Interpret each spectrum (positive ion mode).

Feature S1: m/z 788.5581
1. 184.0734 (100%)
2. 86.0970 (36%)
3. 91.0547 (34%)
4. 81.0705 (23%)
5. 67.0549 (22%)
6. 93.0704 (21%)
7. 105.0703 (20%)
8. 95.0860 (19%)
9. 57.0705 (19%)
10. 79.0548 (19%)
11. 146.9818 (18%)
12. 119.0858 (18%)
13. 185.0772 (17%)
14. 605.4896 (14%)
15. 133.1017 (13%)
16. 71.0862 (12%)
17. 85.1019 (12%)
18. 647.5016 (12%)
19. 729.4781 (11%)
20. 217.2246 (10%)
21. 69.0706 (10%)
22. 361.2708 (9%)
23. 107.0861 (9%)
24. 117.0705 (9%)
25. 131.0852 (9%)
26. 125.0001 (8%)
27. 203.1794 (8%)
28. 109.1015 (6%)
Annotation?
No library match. No formula scored well. Low-mass fragments fit 133.1017 C10H13+, 119.0858 C9H11+, 117.0705 C9H9+, 109.1015 C8H13+, 107.0861 C8H11+, 105.0703 C8H9+, 95.0860 C7H11+, 93.0704 C7H9+, 91.0547 C7H7+, 86.0970 C5H12N+, 85.1019 C6H13+, 81.0705 C6H9+, 79.0548 C6H7+, 71.0862 C5H11+, 69.0706 C5H9+, 67.0549 C5H7+, 57.0705 C4H9+. Often a marker: 91.0547 (benzyl or tropylium); isomers are possible. RT 642 s.

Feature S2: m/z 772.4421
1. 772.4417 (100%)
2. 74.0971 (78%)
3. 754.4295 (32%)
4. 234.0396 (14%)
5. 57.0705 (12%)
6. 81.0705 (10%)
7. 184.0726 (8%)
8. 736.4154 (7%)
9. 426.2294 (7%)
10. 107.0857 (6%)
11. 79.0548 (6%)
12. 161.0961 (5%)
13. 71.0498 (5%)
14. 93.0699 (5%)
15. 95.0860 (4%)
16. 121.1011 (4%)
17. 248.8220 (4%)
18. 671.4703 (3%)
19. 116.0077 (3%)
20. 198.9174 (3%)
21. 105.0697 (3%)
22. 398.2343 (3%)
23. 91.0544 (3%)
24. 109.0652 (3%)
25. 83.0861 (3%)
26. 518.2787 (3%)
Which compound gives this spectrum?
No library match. No formula scored well. Low-mass fragments fit 121.1011 C9H13+, 107.0857 C8H11+, 95.0860 C7H11+, 93.0699 C7H9+, 81.0705 C6H9+, 79.0548 C6H7+, 74.0971 C4H12N+, 71.0498 C4H7O+, 57.0705 C4H9+. RT 664 s.

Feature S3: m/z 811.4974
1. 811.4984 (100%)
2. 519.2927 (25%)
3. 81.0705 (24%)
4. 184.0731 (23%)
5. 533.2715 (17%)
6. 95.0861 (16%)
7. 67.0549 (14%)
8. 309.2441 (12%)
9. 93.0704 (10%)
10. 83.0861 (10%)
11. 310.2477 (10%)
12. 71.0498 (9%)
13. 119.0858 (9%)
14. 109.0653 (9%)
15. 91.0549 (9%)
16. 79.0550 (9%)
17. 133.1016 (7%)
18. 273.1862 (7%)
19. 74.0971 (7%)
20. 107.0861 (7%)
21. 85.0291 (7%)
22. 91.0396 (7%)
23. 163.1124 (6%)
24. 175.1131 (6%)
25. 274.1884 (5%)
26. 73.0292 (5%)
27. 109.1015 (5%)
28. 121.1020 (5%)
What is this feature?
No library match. No formula scored well. Low-mass fragments fit 163.1124 C11H15O+, 133.1016 C10H13+, 121.1020 C9H13+, 119.0858 C9H11+, 109.1015 C8H13+, 109.0653 C7H9O+, 107.0861 C8H11+, 95.0861 C7H11+, 93.0704 C7H9+, 91.0549 C7H7+, 91.0396 C3H7O3+, 85.0291 C4H5O2+, 83.0861 C6H11+, 81.0705 C6H9+, 74.0971 C4H12N+, 71.0498 C4H7O+, 67.0549 C5H7+. Often a marker: 91.0549 (benzyl or tropylium); isomers are possible. RT 656 s.

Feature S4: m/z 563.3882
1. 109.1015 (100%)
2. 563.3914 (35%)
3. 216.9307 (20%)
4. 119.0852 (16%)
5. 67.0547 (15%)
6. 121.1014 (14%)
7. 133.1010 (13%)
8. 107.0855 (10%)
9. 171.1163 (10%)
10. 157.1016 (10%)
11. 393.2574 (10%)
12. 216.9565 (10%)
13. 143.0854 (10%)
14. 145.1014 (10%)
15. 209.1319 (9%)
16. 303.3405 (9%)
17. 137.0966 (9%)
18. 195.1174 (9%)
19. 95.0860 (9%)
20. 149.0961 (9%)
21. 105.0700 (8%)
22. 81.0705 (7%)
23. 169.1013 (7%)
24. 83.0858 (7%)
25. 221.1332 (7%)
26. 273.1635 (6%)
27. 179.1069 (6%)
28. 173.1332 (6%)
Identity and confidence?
Best ion formula, uncertain: C40H51O2+. RT 648 s.
Possible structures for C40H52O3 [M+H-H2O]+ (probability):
  CC(C#CC1=C(C)C=CCC1(C)C)=CC=CC(C)=CC=CC=C(C)C=CC=C(C)C(O)=CC(=O)C1(C)CC(O)CC1(C)C (in silico) 0.07
  CC(C#CC1=C(C)C=CCC1(C)C)=CC=CC(C)=CC=CC=C(C)C=CC=C(C)C(=O)CC1(O)C(C)CC(=O)CC1(C)C (in silico) 0.05
  something else 0.88
Peak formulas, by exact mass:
  563.3914 C40H51O2+ (precursor)
  221.1332 C17H17+
  195.1174 C15H15+
  179.1069 C11H15O2+
  173.1332 C13H17+
  169.1013 C13H13+
  157.1016 C12H13+
  149.0961 C10H13O+
  145.1014 C11H13+
  143.0854 C11H11+
  137.0966 C9H13O+
  133.1010 C10H13+
  121.1014 C9H13+
  119.0852 C9H11+
  109.1015 C8H13+
  107.0855 C8H11+
  105.0700 C8H9+
  95.0860 C7H11+
  83.0858 C6H11+
  81.0705 C6H9+
  67.0547 C5H7+

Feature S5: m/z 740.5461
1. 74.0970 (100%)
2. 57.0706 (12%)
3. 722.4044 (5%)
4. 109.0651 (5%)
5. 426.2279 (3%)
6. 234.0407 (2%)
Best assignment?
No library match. Formula candidates: C45H74NO7+ (score 0.82, explains 84%). The first would be C45H73NO7 as [M+H]+. Under C45H74NO7+: assigned ions: 109.0651 C7H9O+, 74.0970 C4H12N+, 57.0706 C4H9+. RT 663 s.

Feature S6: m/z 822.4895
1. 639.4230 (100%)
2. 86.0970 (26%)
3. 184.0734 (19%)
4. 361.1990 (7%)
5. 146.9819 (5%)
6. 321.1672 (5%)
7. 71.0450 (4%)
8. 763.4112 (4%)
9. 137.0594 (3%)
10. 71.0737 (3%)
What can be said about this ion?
A weak lead: PC 34:5;O3, C42H74NO11P, [M+Na]+. RT 635 s.
Peak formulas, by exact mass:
  639.4230 C30H65NaO10P+
  146.9819 C2H5NaO4P+
  86.0970 C5H12N+

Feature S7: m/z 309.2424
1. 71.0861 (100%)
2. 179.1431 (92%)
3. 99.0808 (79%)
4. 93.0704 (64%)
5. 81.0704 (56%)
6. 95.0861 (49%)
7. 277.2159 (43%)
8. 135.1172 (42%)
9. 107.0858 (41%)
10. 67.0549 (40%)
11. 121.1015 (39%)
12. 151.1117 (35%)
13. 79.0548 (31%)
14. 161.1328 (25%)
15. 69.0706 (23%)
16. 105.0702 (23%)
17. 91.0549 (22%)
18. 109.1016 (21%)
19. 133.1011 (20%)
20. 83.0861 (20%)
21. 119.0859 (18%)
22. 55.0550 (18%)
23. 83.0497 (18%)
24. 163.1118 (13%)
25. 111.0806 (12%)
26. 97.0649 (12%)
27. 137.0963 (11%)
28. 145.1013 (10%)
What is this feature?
A weak lead: FA 18:3;O methyl ester, C19H32O3, [M+H]+. RT 638 s.
Peak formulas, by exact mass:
  179.1431 C12H19O+
  163.1118 C11H15O+
  161.1328 C12H17+
  151.1117 C10H15O+
  145.1013 C11H13+
  137.0963 C9H13O+
  135.1172 C10H15+
  133.1011 C10H13+
  121.1015 C9H13+
  119.0859 C9H11+
  111.0806 C7H11O+
  109.1016 C8H13+
  107.0858 C8H11+
  105.0702 C8H9+
  99.0808 C6H11O+
  97.0649 C6H9O+
  95.0861 C7H11+
  93.0704 C7H9+
  91.0549 C7H7+
  83.0861 C6H11+
  83.0497 C5H7O+
  81.0704 C6H9+
  79.0548 C6H7+
  71.0861 C5H11+
  69.0706 C5H9+
  67.0549 C5H7+
  55.0550 C4H7+

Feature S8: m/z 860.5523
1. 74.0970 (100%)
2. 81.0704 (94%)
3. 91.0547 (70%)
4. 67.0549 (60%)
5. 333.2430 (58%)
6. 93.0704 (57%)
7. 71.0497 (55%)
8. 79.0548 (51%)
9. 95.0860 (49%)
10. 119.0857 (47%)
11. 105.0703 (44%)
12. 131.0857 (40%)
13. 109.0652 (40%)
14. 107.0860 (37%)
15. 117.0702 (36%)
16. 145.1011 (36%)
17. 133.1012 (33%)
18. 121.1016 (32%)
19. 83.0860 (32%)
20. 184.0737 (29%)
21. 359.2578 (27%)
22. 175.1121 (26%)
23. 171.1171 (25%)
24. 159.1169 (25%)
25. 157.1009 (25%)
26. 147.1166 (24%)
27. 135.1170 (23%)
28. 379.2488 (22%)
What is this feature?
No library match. No formula scored well. Low-mass fragments fit 171.1171 C13H15+, 159.1169 C12H15+, 145.1011 C11H13+, 135.1170 C10H15+, 133.1012 C10H13+, 131.0857 C10H11+, 121.1016 C9H13+, 119.0857 C9H11+, 117.0702 C9H9+, 109.0652 C7H9O+, 107.0860 C8H11+, 105.0703 C8H9+, 95.0860 C7H11+, 93.0704 C7H9+, 91.0547 C7H7+, 83.0860 C6H11+, 81.0704 C6H9+, 79.0548 C6H7+, 74.0970 C4H12N+, 71.0497 C4H7O+, 67.0549 C5H7+. Often a marker: 91.0547 (benzyl or tropylium); isomers are possible. RT 654 s.

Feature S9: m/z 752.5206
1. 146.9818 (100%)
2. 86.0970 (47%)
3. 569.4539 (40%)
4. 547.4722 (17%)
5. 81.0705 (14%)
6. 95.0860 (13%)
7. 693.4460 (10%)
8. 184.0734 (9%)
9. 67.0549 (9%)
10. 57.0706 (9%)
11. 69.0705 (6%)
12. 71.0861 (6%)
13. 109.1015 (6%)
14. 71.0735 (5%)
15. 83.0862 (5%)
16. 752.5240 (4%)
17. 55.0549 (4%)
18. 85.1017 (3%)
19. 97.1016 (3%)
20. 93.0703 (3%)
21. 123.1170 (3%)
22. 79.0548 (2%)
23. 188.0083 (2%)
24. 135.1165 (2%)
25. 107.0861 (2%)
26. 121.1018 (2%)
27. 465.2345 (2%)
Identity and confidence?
A weak lead: PC 32:2, C40H76NO8P, [M+Na]+. RT 634 s.
Peak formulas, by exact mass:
  752.5240 C40H76NNaO8P+ (precursor)
  146.9818 C2H5NaO4P+
  109.1015 C8H13+
  95.0860 C7H11+
  86.0970 C5H12N+
  83.0862 C6H11+
  81.0705 C6H9+
  71.0861 C5H11+
  69.0705 C5H9+
  67.0549 C5H7+
  57.0706 C4H9+

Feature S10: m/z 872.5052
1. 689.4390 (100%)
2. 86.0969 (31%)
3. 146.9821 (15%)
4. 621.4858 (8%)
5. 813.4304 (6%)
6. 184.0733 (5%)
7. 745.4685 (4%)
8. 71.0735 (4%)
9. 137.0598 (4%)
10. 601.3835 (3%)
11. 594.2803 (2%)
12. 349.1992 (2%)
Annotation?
Ion C46H76NNaO11P+, likely [M+Na]+ of C46H76NO11P; structure open. RT 635 s.
Peak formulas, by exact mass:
  146.9821 C2H5NaO4P+
  86.0969 C5H12N+

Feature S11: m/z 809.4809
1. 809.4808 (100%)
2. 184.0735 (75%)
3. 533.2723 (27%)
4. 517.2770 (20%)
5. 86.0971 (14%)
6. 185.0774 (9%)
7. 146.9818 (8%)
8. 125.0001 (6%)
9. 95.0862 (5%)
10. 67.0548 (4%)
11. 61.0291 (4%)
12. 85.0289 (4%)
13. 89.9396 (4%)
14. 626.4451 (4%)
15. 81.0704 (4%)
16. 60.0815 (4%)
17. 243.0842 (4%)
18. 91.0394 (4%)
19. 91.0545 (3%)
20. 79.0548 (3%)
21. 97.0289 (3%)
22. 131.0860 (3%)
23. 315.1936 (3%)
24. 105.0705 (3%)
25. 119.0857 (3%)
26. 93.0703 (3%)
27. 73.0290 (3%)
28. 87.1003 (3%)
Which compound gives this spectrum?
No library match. No formula scored well. Low-mass fragments fit 95.0862 C7H11+, 86.0971 C5H12N+, 85.0289 C4H5O2+, 81.0704 C6H9+, 67.0548 C5H7+, 61.0291 C2H5O2+. RT 646 s.

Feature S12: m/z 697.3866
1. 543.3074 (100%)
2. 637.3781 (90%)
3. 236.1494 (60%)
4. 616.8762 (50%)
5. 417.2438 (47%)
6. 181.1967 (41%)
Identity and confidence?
Composition C42H58KO6+; not identified further. Another ion of the same compound would help confirm this. RT 648 s.

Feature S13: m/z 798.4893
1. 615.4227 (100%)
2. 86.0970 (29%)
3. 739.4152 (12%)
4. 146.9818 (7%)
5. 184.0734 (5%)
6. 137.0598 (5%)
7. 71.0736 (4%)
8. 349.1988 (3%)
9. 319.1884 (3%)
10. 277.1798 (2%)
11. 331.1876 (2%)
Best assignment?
Ion C40H74NNaO11P+, likely [M+Na]+ of C40H74NO11P; structure open. RT 645 s.

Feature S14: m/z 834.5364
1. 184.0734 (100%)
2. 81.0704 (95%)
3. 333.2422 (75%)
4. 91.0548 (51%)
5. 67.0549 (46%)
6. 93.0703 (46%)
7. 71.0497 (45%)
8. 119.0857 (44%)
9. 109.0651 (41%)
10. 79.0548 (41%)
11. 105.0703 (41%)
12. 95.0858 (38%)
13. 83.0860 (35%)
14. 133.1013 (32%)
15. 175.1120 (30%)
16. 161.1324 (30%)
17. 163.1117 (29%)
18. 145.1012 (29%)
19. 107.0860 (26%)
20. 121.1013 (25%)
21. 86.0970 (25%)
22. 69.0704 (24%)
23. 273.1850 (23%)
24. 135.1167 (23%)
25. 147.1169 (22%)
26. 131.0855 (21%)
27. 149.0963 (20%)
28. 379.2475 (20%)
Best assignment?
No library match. No formula scored well. Low-mass fragments fit 149.0963 C10H13O+, 147.1169 C11H15+, 145.1012 C11H13+, 135.1167 C10H15+, 133.1013 C10H13+, 131.0855 C10H11+, 121.1013 C9H13+, 119.0857 C9H11+, 109.0651 C7H9O+, 107.0860 C8H11+, 105.0703 C8H9+, 95.0858 C7H11+, 93.0703 C7H9+, 91.0548 C7H7+, 86.0970 C5H12N+, 83.0860 C6H11+, 81.0704 C6H9+, 79.0548 C6H7+, 71.0497 C4H7O+, 69.0704 C5H9+, 67.0549 C5H7+. Often a marker: 91.0548 (benzyl or tropylium); isomers are possible. RT 649 s.

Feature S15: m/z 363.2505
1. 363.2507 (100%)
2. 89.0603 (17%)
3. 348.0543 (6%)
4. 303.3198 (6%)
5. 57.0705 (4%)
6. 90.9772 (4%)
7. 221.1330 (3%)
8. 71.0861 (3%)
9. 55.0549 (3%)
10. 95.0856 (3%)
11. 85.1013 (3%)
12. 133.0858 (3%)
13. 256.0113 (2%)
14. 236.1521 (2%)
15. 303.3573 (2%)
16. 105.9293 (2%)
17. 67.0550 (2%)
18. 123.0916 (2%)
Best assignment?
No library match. No formula scored well. Low-mass fragments fit 123.0916 C7H11N2+, 95.0856 C7H11+, 89.0603 C4H9O2+, 85.1013 C6H13+, 71.0861 C5H11+, 57.0705 C4H9+, 55.0549 C4H7+. Often a marker: 89.0603 (polyethylene glycol unit); isomers are possible. RT 640 s.

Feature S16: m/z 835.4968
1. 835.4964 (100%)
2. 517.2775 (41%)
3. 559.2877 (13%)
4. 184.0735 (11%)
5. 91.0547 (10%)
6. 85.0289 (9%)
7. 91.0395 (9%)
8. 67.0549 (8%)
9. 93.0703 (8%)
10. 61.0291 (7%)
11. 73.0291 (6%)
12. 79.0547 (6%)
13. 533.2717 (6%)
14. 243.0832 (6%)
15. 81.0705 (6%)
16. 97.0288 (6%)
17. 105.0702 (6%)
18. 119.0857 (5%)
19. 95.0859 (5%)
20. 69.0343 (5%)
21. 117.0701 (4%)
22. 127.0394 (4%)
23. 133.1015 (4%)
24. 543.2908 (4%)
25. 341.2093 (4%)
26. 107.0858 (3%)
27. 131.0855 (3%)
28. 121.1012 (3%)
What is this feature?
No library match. No formula scored well. Low-mass fragments fit 133.1015 C10H13+, 131.0855 C10H11+, 127.0394 C6H7O3+, 121.1012 C9H13+, 119.0857 C9H11+, 117.0701 C9H9+, 107.0858 C8H11+, 105.0702 C8H9+, 97.0288 C5H5O2+, 95.0859 C7H11+, 93.0703 C7H9+, 91.0547 C7H7+, 91.0395 C3H7O3+, 85.0289 C4H5O2+, 81.0705 C6H9+, 79.0547 C6H7+, 73.0291 C3H5O2+, 67.0549 C5H7+, 61.0291 C2H5O2+. Often a marker: 91.0547 (benzyl or tropylium); isomers are possible. RT 651 s.

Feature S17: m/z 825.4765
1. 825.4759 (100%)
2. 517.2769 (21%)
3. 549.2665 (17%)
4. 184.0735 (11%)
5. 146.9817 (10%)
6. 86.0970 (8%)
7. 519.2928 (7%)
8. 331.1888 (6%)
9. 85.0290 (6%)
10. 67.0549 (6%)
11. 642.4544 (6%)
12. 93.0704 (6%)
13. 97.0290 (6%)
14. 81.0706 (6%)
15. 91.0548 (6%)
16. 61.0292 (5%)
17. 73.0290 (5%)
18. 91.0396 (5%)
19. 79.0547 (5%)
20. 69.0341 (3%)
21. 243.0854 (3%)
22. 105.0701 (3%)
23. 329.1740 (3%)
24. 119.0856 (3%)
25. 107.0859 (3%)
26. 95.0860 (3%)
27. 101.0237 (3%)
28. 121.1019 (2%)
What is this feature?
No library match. No formula scored well. Low-mass fragments fit 121.1019 C9H13+, 119.0856 C9H11+, 107.0859 C8H11+, 105.0701 C8H9+, 101.0237 C4H5O3+, 97.0290 C5H5O2+, 95.0860 C7H11+, 93.0704 C7H9+, 91.0548 C7H7+, 91.0396 C3H7O3+, 86.0970 C5H12N+, 85.0290 C4H5O2+, 81.0706 C6H9+, 79.0547 C6H7+, 73.0290 C3H5O2+, 69.0341 C4H5O+, 67.0549 C5H7+. Often a marker: 91.0548 (benzyl or tropylium); isomers are possible. RT 635 s.

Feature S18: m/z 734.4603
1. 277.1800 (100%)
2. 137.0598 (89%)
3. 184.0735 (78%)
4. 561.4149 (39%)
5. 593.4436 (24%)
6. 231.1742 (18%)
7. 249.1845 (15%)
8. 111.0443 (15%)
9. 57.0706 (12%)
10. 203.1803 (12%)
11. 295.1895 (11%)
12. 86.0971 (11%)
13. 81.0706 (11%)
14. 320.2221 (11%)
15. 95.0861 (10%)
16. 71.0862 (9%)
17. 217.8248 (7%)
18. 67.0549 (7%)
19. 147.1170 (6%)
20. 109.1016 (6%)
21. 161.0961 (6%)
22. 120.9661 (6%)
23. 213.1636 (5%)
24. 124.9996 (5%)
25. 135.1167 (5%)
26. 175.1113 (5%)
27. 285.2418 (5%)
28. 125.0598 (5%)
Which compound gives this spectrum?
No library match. No formula scored well. Losses from the precursor: C2H8NO4P to 593.4436. Low-mass fragments fit 161.0961 C11H13O+, 147.1170 C11H15+, 111.0443 C6H7O2+, 109.1016 C8H13+, 95.0861 C7H11+, 86.0971 C5H12N+, 81.0706 C6H9+, 71.0862 C5H11+, 67.0549 C5H7+, 57.0706 C4H9+. RT 644 s.

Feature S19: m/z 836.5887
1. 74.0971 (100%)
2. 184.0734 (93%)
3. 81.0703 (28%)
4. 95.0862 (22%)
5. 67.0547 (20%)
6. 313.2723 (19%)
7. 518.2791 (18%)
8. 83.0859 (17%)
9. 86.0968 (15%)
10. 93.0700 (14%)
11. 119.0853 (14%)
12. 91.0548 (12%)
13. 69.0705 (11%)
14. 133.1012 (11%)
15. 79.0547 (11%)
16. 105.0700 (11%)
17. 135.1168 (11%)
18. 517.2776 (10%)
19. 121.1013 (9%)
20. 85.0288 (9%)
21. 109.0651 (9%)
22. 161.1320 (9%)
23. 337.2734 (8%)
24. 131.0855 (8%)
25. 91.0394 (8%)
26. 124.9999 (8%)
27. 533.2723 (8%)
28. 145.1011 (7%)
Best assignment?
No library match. No formula scored well. Low-mass fragments fit 135.1168 C10H15+, 133.1012 C10H13+, 131.0855 C10H11+, 121.1013 C9H13+, 109.0651 C7H9O+, 105.0700 C8H9+, 95.0862 C7H11+, 93.0700 C7H9+, 91.0548 C7H7+, 91.0394 C3H7O3+, 86.0968 C5H12N+, 85.0288 C4H5O2+, 83.0859 C6H11+, 81.0703 C6H9+, 79.0547 C6H7+, 74.0971 C4H12N+, 69.0705 C5H9+, 67.0547 C5H7+. RT 654 s.

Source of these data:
Organism: Saccharina latissima
Mass spectrometer: Q Exactive HF
Preparation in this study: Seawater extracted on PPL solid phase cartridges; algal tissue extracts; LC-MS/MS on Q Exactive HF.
Material: algal tissue extract
Setting: kelp forest site 1
Title: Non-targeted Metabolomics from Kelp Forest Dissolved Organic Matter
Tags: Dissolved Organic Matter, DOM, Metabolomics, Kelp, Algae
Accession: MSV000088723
